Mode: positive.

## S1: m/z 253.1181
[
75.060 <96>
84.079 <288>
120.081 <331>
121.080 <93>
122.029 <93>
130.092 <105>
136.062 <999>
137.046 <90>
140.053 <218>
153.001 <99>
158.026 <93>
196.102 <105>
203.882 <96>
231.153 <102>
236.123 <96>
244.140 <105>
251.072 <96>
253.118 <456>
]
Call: Tentative composition C12H17N2O4+. Estimated probability 0.57. Retention 0.7 min.
Peaks: 253.118 C12H17N2O4+ precursor; 136.062 C7H8N2O+•; 120.081 C8H10N+

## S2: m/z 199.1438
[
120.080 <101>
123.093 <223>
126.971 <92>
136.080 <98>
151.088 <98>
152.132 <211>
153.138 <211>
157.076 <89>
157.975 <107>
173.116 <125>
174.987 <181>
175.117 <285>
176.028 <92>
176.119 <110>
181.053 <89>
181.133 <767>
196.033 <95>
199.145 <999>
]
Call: Tentative composition C10H19N2O2+. Retention 0.7 min.

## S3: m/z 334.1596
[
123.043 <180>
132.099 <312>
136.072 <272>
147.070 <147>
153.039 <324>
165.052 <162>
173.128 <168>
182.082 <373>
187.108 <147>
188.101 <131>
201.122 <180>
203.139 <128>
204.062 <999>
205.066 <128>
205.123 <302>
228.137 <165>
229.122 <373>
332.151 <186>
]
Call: Mass differences fit C6H10O4 to 188.101. By mass alone: 173.128 C8H17N2O2+, 123.043 C7H7O2+. Retention 0.6 min.

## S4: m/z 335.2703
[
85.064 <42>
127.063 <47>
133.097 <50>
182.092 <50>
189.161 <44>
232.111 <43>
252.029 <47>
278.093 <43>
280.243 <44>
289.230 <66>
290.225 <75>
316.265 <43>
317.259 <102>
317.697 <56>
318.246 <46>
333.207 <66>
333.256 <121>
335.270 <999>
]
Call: By mass alone: 85.064 C5H9O+. Retention 5.6 min.

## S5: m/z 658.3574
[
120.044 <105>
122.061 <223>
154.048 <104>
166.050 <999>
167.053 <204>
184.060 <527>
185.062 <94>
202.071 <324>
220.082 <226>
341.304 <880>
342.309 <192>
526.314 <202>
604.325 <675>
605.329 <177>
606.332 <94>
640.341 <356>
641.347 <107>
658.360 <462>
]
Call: Mass differences fit H2O to 640.341, C5H8O4 to 526.314. Retention 8.3 min.

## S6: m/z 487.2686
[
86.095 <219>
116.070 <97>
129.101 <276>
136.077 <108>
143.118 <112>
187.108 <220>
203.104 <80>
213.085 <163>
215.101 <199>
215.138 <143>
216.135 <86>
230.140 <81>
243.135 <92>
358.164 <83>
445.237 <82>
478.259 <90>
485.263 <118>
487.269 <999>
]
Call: By mass alone: 116.070 C5H10NO2+. Retention 2.5 min.

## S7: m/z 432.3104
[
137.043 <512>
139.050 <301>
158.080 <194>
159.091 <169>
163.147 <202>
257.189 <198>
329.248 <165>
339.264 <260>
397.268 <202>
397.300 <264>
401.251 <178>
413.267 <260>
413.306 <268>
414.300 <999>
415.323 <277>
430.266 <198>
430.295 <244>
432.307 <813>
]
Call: Tentative composition C26H42NO4+. Retention 6.0 min.

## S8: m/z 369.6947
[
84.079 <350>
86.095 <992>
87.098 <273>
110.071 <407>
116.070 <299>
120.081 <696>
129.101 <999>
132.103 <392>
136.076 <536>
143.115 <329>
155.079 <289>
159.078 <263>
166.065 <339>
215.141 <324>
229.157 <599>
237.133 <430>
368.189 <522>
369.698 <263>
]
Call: By mass alone: 136.076 C8H10NO+, 116.070 C5H10NO2+, 110.071 C5H8N3+, 86.095 C5H12N+. Retention 2.2 min.

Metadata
Organism: Mus musculus
Mass spectrometer: maXis
Study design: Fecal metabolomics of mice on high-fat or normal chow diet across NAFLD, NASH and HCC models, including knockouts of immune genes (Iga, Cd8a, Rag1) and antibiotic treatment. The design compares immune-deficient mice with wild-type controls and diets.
Treatment: high-fat diet
Genotype: Iga knockout
Antibiotics: none
Extract: ethanol-water (9:1)
Health: NASH, HCC, no IgA
Method: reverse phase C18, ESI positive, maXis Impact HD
Material: feces
Strain: C57Bl/6
Time: 11 months
Dataset: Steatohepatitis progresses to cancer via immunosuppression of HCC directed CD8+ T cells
